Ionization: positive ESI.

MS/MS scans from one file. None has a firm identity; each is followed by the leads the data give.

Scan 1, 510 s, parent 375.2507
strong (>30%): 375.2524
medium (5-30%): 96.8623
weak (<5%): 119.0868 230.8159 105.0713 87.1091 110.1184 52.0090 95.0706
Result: Ion formula C21H36NaO4+; adduct and structure open. This ion alone may not settle the call.

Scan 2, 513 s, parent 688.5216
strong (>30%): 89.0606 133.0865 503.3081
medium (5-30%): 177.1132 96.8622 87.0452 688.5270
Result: Likely formula C34H70O12 ([M+NH4]+, ion C34H74NO12+). Estimated probability 0.88.
Possible structures for C34H70O12 [M+NH4]+ (probability): 0.36 CCCCCCCCCCCCOCCOCCOCCOCCOCCOCCOCCOCCOCCOCCOCCO; 0.04 CCCCCCCCCCC(C)OCCOCCOCCOCCOCCOCCOCCOCCOCCOCCOCCO (in silico); 0.60 none of these
Peaks: m/z 688.5270 precursor; m/z 503.3081 C22H47O12+; m/z 177.1132 C8H17O4+; m/z 133.0865 C6H13O3+; m/z 89.0606 C4H9O2+; m/z 87.0452 C4H7O2+

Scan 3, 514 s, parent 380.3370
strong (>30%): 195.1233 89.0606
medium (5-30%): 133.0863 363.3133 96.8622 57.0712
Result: [M+NH4]+ of C20H42O5; a weak lead is 3,6,9,12-Tetraoxatetracosan-1-ol, CCCCCCCCCCCCOCCOCCOCCOCCO or something close to it. Estimated probability 0.68.
Possible structures for C20H42O5 [M+NH4]+ (probability): 0.68 3,6,9,12-Tetraoxatetracosan-1-ol, CCCCCCCCCCCCOCCOCCOCCOCCO; 0.09 2-[2-[2-(2-dodecan-2-yloxyethoxy)ethoxy]ethoxy]ethanol, CCCCCCCCCCC(C)OCCOCCOCCOCCO; 0.06 2-[2-[2-(2-dodecan-3-yloxyethoxy)ethoxy]ethoxy]ethanol, CCCCCCCCCC(CC)OCCOCCOCCOCCO; 0.17 none of these
Peaks: m/z 363.3133 C20H43O5+ (loss of NH3); m/z 195.1233 C8H19O5+

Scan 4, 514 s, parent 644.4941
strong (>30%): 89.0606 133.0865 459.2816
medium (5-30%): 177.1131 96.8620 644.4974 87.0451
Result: Likely formula C32H66O11 ([M+NH4]+, ion C32H70NO11+). Likely class: Organooxygen compounds. Estimated probability 0.89.
Possible structures for C32H66O11 [M+NH4]+ (probability): 0.37 CCCCCCCCCCCCOCCOCCOCCOCCOCCOCCOCCOCCOCCOCCO; 0.06 CC(C)CC(C)CC(CC(C)C)OCCOCCOCCOCCOCCOCCOCCOCCOCCOCCO; 0.04 CCCCCCCCCCC(C)OCCOCCOCCOCCOCCOCCOCCOCCOCCOCCO (in silico); 0.53 none of these
Peaks: m/z 644.4974 precursor; m/z 459.2816 C20H43O11+; m/z 177.1131 C8H17O4+; m/z 133.0865 C6H13O3+; m/z 89.0606 C4H9O2+; m/z 87.0451 C4H7O2+

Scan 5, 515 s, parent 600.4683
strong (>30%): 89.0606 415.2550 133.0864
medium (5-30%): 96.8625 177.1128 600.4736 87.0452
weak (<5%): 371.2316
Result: Likely Polidocanol, CCCCCCCCCCCCOCCOCCOCCOCCOCCOCCOCCOCCOCCO or a close isomer (C30H62O10, [M+NH4]+). Estimated probability 0.84.
Possible structures for C30H62O10 [M+NH4]+ (probability): 0.84 Polidocanol, CCCCCCCCCCCCOCCOCCOCCOCCOCCOCCOCCOCCOCCO; 0.16 none of these
Peaks: m/z 600.4736 precursor; m/z 415.2550 C18H39O10+; m/z 177.1128 C8H17O4+; m/z 133.0864 C6H13O3+; m/z 89.0606 C4H9O2+; m/z 87.0452 C4H7O2+

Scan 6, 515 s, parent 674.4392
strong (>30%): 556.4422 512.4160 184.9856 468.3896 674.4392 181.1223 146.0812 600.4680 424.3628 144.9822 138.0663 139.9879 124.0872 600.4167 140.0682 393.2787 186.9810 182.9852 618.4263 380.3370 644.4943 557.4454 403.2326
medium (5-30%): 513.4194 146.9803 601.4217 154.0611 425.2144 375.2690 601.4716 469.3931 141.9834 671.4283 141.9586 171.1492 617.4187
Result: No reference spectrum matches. No formula scored well. By mass alone: 154.0611 C6H8N3O2+, 146.0812 C6H12NO3+, 138.0663 C6H8N3O+, 124.0872 C6H10N3+.

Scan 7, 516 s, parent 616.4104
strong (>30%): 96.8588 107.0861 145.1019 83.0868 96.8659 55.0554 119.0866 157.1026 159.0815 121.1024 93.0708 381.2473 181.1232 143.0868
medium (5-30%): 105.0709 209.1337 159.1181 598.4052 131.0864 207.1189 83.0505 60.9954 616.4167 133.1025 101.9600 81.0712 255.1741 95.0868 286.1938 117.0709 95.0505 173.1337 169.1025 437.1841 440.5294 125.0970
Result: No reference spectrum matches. No formula scored well. By mass alone: 173.1337 C13H17+, 169.1025 C13H13+, 159.1181 C12H15+, 157.1026 C12H13+, 145.1019 C11H13+, 143.0868 C11H11+, 133.1025 C10H13+, 131.0864 C10H11+, 125.0970 C8H13O+, 121.1024 C9H13+, 119.0866 C9H11+, 117.0709 C9H9+, 107.0861 C8H11+, 105.0709 C8H9+, 93.0708 C7H9+, 83.0868 C6H11+.

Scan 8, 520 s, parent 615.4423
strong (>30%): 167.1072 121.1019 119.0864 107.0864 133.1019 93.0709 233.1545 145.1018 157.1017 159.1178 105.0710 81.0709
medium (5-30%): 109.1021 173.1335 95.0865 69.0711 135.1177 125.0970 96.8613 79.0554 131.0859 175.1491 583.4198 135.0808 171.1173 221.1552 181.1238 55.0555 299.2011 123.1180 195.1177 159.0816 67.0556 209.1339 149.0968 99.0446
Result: Best ion formula, uncertain: C41H59O4+. Estimated probability 0.69.
Peaks: m/z 583.4198 C40H55O3+ (loss of CH4O); m/z 299.2011 C20H27O2+; m/z 233.1545 C15H21O2+; m/z 221.1552 C14H21O2+; m/z 209.1339 C16H17+; m/z 195.1177 C15H15+; m/z 181.1238 C11H17O2+; m/z 175.1491 C13H19+; m/z 173.1335 C13H17+; m/z 171.1173 C13H15+; m/z 167.1072 C10H15O2+; m/z 159.1178 C12H15+; m/z 159.0816 C11H11O+; m/z 157.1017 C12H13+; m/z 149.0968 C10H13O+; m/z 145.1018 C11H13+; m/z 135.1177 C10H15+; m/z 135.0808 C9H11O+; m/z 133.1019 C10H13+; m/z 131.0859 C10H11+; m/z 125.0970 C8H13O+; m/z 123.1180 C9H15+; m/z 121.1019 C9H13+; m/z 119.0864 C9H11+; m/z 109.1021 C8H13+; m/z 107.0864 C8H11+; m/z 105.0710 C8H9+; m/z 99.0446 C5H7O2+; m/z 95.0865 C7H11+; m/z 93.0709 C7H9+; m/z 81.0709 C6H9+; m/z 79.0554 C6H7+; m/z 69.0711 C5H9+; m/z 55.0555 C4H7+

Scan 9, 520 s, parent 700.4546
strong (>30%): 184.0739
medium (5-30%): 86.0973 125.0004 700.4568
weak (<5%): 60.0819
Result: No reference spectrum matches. Candidate ion formulas, none certain: C37H67NO9P+ (score 0.45, explains 93%). By mass alone: 86.0973 C5H12N+.

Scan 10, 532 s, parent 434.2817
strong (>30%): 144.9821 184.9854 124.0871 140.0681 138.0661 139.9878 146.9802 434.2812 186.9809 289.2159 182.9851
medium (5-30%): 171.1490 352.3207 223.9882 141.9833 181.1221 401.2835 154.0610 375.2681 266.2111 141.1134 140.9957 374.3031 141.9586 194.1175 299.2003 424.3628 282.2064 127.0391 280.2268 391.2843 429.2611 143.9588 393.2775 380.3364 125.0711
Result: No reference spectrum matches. No formula scored well. By mass alone: 141.1134 C6H13N4+, 138.0661 C6H8N3O+, 124.0871 C6H10N3+.

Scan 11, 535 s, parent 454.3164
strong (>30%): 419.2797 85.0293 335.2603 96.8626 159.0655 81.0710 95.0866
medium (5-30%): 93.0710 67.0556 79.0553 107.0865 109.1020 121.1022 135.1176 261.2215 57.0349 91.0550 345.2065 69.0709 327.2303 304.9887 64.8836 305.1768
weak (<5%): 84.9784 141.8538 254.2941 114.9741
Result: Best ion formula, uncertain: C25H44NO6+. Estimated probability 0.79.
Peaks: m/z 419.2797 C25H39O5+ (loss of H2O + NH3); m/z 335.2603 C21H35O3+; m/z 261.2215 C18H29O+; m/z 159.0655 C7H11O4+; m/z 135.1176 C10H15+; m/z 121.1022 C9H13+; m/z 109.1020 C8H13+; m/z 107.0865 C8H11+; m/z 95.0866 C7H11+; m/z 93.0710 C7H9+; m/z 91.0550 C7H7+; m/z 85.0293 C4H5O2+; m/z 81.0710 C6H9+; m/z 79.0553 C6H7+; m/z 69.0709 C5H9+

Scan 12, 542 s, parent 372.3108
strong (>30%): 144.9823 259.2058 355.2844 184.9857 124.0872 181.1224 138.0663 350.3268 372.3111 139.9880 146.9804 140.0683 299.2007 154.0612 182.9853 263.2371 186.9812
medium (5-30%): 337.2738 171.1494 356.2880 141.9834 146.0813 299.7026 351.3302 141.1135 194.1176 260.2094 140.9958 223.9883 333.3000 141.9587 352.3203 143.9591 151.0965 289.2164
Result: Best ion formula, uncertain: C21H42NO4+. Much of the strong signal is not assigned to this ion.

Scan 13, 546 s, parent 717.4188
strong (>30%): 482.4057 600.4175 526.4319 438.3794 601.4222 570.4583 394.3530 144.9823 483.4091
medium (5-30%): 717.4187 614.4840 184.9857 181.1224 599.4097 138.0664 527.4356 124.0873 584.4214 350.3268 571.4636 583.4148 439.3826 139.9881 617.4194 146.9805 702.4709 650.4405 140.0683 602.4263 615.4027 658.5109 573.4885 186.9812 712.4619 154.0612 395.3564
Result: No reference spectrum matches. No formula scored well. By mass alone: 154.0612 C6H8N3O2+, 138.0664 C6H8N3O+, 124.0873 C6H10N3+.

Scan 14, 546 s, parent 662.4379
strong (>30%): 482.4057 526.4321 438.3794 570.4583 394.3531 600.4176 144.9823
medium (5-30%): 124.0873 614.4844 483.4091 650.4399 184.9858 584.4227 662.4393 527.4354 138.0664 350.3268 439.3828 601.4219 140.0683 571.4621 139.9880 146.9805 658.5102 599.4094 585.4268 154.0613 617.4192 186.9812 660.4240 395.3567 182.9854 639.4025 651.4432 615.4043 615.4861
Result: Best ion formula, uncertain: C34H65NO9P+. This scan alone may not settle the call.

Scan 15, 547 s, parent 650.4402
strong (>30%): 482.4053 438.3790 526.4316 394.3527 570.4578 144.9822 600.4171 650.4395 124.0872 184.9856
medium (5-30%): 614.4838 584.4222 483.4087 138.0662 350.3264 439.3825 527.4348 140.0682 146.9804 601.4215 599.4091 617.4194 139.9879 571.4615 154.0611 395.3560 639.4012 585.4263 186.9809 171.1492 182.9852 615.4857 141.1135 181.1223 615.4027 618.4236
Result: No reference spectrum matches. No formula scored well. By mass alone: 154.0611 C6H8N3O2+, 141.1135 C6H13N4+, 138.0662 C6H8N3O+, 124.0872 C6H10N3+.
